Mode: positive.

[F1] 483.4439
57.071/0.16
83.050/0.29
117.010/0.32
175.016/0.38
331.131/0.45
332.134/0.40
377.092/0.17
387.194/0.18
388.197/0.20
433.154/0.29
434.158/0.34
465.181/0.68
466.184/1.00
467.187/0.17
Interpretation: Tentative composition C30H59O4+. A better scan would help confirm this. Some main peaks are unassigned, so the spectrum may be mixed. RT = 135 s

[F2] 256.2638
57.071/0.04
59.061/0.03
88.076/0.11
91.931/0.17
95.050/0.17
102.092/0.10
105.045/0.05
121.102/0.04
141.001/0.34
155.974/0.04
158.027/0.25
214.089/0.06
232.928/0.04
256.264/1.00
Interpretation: Main product ions: 121.102 C9H13+, 102.092 C5H12NO+, 88.076 C4H10NO+. Tentative composition C16H34NO+. RT = 135 s

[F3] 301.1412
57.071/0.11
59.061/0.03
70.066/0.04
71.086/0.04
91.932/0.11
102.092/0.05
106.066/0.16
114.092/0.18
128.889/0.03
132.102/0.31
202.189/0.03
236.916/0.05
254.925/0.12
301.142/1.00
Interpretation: Low-mass fragments fit 106.066 C7H8N+, 71.086 C5H11+, 57.071 C4H9+. RT = 136 s

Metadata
Organism: Homo sapiens
Instrument: Q-Exactive
Study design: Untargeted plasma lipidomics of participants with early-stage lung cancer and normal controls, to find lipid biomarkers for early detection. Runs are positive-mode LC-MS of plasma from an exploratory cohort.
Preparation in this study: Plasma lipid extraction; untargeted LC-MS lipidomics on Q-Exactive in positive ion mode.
Sample metadata: material: plasma; method: positive mode LC-MS, Q-Exactive; clinical group: early-stage lung cancer
Data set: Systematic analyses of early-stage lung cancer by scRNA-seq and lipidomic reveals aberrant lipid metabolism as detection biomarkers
